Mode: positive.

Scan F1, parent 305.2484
175.1479 [91] = C13H19+, 177.1654 [138], 185.1301 [22], 189.1656 [169], 190.1700 [27], 201.1648 [26], 203.1805 [317], 204.1846 [101], 217.1917 [34], 229.2028 [20], 259.2426 [1000] = C19H31+, 260.2476 [201], 269.2282 [87], 270.2366 [25], 287.2373 [54] = C20H31O+
-> Ion C20H33O2+, likely [M+H]+ of C20H32O2; structure open. A better scan would help confirm this. Confidence 0.81. It comes off at 8.2 min.
Chance of each structure for C20H32O2 [M+H]+: 8(14)-Abietenic acid, CC(C)C1C=C2CCC3C(C)(C(=O)O)CCCC3(C)C2CC1 (13%); Dihydroisopimaric acid, CCC1(C)CCC2C(=CCC3C(C)(C(=O)O)CCCC23C)C1 (8%); 8-Abietenic acid, CC(C)C1CCC2=C(CCC3C(C)(C(=O)O)CCCC23C)C1 (4%); other (75%)

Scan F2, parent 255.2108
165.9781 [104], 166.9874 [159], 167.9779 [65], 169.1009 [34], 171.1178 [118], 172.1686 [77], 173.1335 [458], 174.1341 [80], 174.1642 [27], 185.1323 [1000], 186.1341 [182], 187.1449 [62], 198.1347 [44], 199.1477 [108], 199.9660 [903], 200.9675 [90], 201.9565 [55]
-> Tentative composition C19H27+. May be an in-source fragment. It comes off at 7.2 min.

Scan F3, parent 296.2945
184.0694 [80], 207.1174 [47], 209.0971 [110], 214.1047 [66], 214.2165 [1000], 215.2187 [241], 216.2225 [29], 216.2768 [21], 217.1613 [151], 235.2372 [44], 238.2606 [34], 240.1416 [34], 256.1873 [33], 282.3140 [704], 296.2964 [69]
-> Tentative composition C19H38NO+. A better scan would help confirm this. Some main peaks are unassigned, so the spectrum may be mixed. It comes off at 8.2 min.

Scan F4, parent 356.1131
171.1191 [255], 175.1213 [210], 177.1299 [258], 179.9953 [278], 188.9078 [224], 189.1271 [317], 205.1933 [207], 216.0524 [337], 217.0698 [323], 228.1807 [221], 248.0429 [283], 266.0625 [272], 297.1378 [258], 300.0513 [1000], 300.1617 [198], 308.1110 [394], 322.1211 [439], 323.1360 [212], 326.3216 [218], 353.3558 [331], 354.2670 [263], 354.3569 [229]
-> Mass differences fit CH4S to 308.1110, C4H8 to 300.0513. It comes off at 7.6 min.

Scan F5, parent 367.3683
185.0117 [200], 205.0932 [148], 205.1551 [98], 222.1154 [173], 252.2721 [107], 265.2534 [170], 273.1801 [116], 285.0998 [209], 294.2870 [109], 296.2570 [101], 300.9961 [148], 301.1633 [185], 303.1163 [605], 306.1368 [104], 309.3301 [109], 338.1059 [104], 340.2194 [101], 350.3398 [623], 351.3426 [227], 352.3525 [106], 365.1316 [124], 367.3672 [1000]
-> Tentative composition C23H47N2O+. Some main peaks are unassigned, so the spectrum may be mixed. It comes off at 6.9 min.

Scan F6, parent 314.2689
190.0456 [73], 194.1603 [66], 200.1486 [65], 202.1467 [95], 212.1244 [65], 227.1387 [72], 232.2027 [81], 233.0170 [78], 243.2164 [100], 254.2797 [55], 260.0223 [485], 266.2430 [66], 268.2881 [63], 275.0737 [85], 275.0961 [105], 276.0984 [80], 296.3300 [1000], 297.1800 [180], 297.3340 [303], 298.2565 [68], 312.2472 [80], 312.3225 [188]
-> Tentative composition C18H36NO3+. Some main peaks are unassigned, so the spectrum may be mixed. It comes off at 7.6 min.

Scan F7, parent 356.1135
167.9934 [57] = C7H6NS2+, 175.1158 [35], 179.9921 [36], 189.1280 [193] = C13H17O+, 193.0655 [28] = C14H9O+, 193.0849 [32], 206.0047 [46], 207.0177 [27], 207.0845 [84] = C12H15OS+, 254.0607 [75], 265.0585 [42], 266.0620 [360] = C16H12NOS+, 267.0669 [28], 300.0504 [487] = C16H14NOS2+, 300.0957 [36], 301.0556 [68], 309.1125 [36], 322.1266 [252] = C20H20NOS+, 323.1326 [100], 324.1243 [55], 354.2381 [28], 356.1123 [1000] = C20H22NOS2+ precursor
-> Ion C20H22NOS2+, likely [M+H]+ of C20H21NOS2; structure open. Confidence 0.84. It comes off at 7.8 min.

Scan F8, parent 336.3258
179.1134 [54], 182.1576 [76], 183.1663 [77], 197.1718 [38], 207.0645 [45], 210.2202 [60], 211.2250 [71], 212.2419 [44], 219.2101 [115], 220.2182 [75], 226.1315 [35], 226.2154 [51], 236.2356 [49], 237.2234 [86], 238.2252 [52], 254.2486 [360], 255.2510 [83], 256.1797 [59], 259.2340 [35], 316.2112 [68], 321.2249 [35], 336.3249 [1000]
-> Tentative composition C22H42NO+. It comes off at 8.6 min.

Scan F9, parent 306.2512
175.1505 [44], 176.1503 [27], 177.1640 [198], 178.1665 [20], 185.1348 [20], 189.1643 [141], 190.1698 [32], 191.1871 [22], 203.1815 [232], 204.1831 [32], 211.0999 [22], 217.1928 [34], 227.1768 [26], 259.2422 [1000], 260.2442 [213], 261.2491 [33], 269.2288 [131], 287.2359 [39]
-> Tentative composition C20H33O2+. The selected precursor is its M+1 isotope peak. Confidence 0.76. It comes off at 8.2 min.

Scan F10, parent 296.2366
180.0742 [11], 190.1602 [13], 196.1147 [27], 197.1262 [17], 206.1002 [14], 210.1284 [274] = C15H16N+, 211.1332 [62], 212.1397 [19], 224.1485 [37], 225.1542 [30], 226.1250 [11], 237.1125 [12], 239.1713 [16], 253.1881 [12], 257.2695 [8], 267.0014 [11], 280.1153 [11], 282.3166 [55], 283.0291 [12], 296.2364 [1000] = C21H30N+ precursor
-> Tentative composition C21H30N+. A better scan would help confirm this. Confidence 0.87. It comes off at 8.7 min.

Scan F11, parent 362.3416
182.1559 [148], 189.1642 [76] = C14H21+, 193.1580 [54] = C13H21O+, 196.1709 [156], 210.1852 [177] = C13H24NO+, 212.2018 [49], 219.2107 [63] = C16H27+, 221.2276 [52], 222.1860 [48] = C14H24NO+, 224.2016 [119] = C14H26NO+, 238.2165 [108] = C15H28NO+, 245.2262 [384] = C18H29+, 246.2310 [55], 250.2178 [53], 252.2332 [128], 263.2372 [343] = C18H31O+, 264.2368 [58], 266.2502 [65], 280.2630 [390] = C18H34NO+, 281.2666 [55], 294.2810 [44], 362.3407 [1000] = C24H44NO+ precursor
-> A weak lead: FA 18:2 amide of cyclohexylamine, C24H43NO, [M+H]+. Confidence 0.52. It comes off at 8.8 min.

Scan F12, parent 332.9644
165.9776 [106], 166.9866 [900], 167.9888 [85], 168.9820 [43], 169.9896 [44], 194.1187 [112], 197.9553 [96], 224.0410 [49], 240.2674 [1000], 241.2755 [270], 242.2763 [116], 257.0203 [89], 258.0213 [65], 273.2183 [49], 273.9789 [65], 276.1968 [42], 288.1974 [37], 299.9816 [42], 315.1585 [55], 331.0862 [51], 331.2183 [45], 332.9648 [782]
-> Likely inorganic or metal-containing ion. A better scan would help confirm this. Confidence 0.71. It comes off at 7.3 min.

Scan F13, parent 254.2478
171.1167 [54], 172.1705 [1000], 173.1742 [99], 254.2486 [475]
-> Ion formula C16H32NO+; adduct and structure open. A better scan would help confirm this. It comes off at 7.1 min.

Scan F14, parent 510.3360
187.1138 [38], 191.1432 [874] = C13H19O+, 192.1462 [90], 239.1420 [1000] = C17H19O+, 240.1469 [149], 241.1513 [36], 265.1585 [185] = C19H21O+, 266.1371 [29], 266.1618 [36], 281.1514 [44], 295.2077 [436], 296.2087 [173], 297.2161 [31], 300.0482 [39], 311.2036 [43], 337.2147 [71] = C23H29O2+, 343.2062 [608] = C25H27O+, 344.2099 [118], 357.1792 [31], 382.3100 [50], 415.2630 [41] = C29H35O2+, 455.7799 [37]
-> Ion C35H44NO2+, likely [M+NH4]+ of C35H40O2; structure open. Confidence 0.70. It comes off at 8.3 min.

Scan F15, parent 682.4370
231.1705 [240] = C11H23N2O3+, 236.2005 [282] = C15H26NO+, 245.1893 [321] = C17H25O+, 256.1288 [237] = C11H18N3O4+, 262.1837 [530], 264.1969 [547], 270.1418 [460], 282.2073 [327] = C16H28NO3+, 323.2366 [456] = C23H31O+, 331.2012 [453] = C19H27N2O3+, 332.2157 [212], 333.2191 [728] = C22H27N3+•, 349.2125 [231] = C19H29N2O4+, 351.2288 [491] = C19H31N2O4+, 402.2421 [446], 418.2342 [469] = C22H32N3O5+, 420.2476 [1000] = C22H34N3O5+, 436.2431 [280] = C22H34N3O6+, 438.2540 [583] = C17H36N5O8+, 537.3214 [255], 679.4080 [612], 680.4145 [372]
-> Ion C34H60N5O9+, likely [M+H]+ of C34H59N5O9; structure open. Class: Peptidomimetics. A better scan would help confirm this. Confidence 0.90. It comes off at 6.9 min.

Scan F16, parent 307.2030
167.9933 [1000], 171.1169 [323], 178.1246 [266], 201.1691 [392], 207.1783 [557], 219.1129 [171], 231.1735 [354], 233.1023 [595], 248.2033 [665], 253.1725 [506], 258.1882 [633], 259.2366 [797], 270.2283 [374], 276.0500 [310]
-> Mass differences fit 3 H2O to 253.1725. It comes off at 7.9 min.

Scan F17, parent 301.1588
179.0856 [54] = C14H11+, 180.0939 [77], 181.0656 [46] = C13H9O+, 181.0971 [29], 182.0706 [21], 189.0694 [23], 190.0774 [58], 194.0732 [70], 195.0807 [94] = C14H11O+, 195.1173 [49] = C15H15+, 196.0882 [26], 203.0842 [22], 205.0996 [35], 207.0820 [28], 208.0885 [136] = C15H12O+•, 223.1123 [1000] = C16H15O+, 224.1148 [240], 282.3156 [267], 283.3179 [77], 284.3245 [28], 301.1575 [218] = C22H21O+ precursor
-> Ion C22H21O+, likely [M+H]+ of C22H20O; structure open. Confidence 0.88. It comes off at 8.2 min.

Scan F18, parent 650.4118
187.1051 [254], 211.1059 [188] = C8H13N5O2+•, 231.1763 [171], 236.2031 [458], 237.2103 [125], 238.1165 [236], 239.1129 [232], 247.1038 [124] = C8H15N4O5+, 264.1977 [878], 282.2074 [380] = C16H28NO3+, 283.2127 [118], 284.1652 [157] = C18H22NO2+, 305.2243 [220], 333.2169 [1000] = C19H29N2O3+, 334.2232 [274], 368.7260 [155], 395.2911 [160] = C22H39N2O4+, 402.2336 [426] = C17H32N5O6+, 420.2502 [359], 519.3193 [133], 550.3348 [138] = C30H48NO8+, 648.4012 [252]
-> Tentative composition C33H56N5O8+. Confidence 0.90. It comes off at 6.9 min.

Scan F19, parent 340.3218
210.1248 [100], 225.1358 [91], 225.1692 [76], 252.2342 [57], 256.2663 [80], 262.2607 [28], 279.2792 [51], 281.1367 [32], 283.2609 [91], 309.1624 [59], 321.3352 [64], 322.3113 [1000] = C21H40NO+, 323.3092 [340], 324.3003 [190], 325.1863 [64], 325.3119 [89], 325.3695 [67], 326.3153 [47], 331.2319 [70], 338.2579 [92], 340.3228 [178] = C21H42NO2+ precursor
-> Ion formula C21H42NO2+; adduct and structure open. A better scan would help confirm this. Confidence 0.94. It comes off at 8.1 min.

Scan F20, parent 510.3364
187.1147 [92], 191.1435 [1000] = C13H19O+, 192.1450 [82], 197.0945 [34], 200.0881 [33], 228.1116 [55], 236.2510 [42], 239.1447 [241], 240.1508 [86], 265.1601 [94], 281.1535 [82] = C19H21O2+, 295.2049 [96] = C21H27O+, 296.2031 [72], 301.0598 [48], 337.2169 [78] = C23H29O2+, 343.2057 [876] = C25H27O+, 344.2111 [234], 345.2200 [43] = C25H29O+, 371.1909 [38], 382.3068 [136], 415.2592 [87], 416.2725 [84]
-> Ion C35H44NO2+, likely [M+NH4]+ of C35H40O2; structure open. Confidence 0.82. It comes off at 8.3 min.

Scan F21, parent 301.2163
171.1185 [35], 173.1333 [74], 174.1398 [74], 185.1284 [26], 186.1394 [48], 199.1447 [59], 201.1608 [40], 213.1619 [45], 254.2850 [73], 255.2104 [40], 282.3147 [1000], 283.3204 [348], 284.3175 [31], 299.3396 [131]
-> Ion formula C20H29O2+; adduct and structure open. A better scan would help confirm this. Some main peaks are unassigned, so the spectrum may be mixed. It comes off at 7.3 min.

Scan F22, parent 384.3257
169.1015 [5] = C13H13+, 175.1610 [6], 180.1369 [5], 186.0412 [8], 201.1911 [7], 203.1009 [6], 209.1063 [6], 243.2083 [6], 255.2078 [7], 257.1869 [7], 257.2248 [17], 259.2085 [6], 300.1921 [6], 302.2473 [105] = C20H32NO+, 303.2541 [27] = C20H33NO+•, 309.2179 [6], 324.3252 [7], 381.3891 [6], 384.3260 [1000] = C26H42NO+ precursor
-> Tentative composition C26H42NO+. Confidence 0.89. It comes off at 8.8 min.
Chance of each structure for C26H41NO [M+H]+: 2-cyclododecyl-6-(cyclohexyliminomethyl)-4-methylphenol, Cc1cc(C=NC2CCCCC2)c(O)c(C2CCCCCCCCCCC2)c1 (5%); 6-cyclododecyl-2-(cyclohexyliminomethyl)-3-methylphenol, Cc1ccc(C2CCCCCCCCCCC2)c(O)c1C=NC1CCCCC1 (5%); other (90%)

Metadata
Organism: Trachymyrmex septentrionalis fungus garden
Acquired on: maXis
Material: fungus garden
Method: C18 reversed phase, ESI, maXis Q-TOF
Extract: dichloromethane/methanol
Dataset: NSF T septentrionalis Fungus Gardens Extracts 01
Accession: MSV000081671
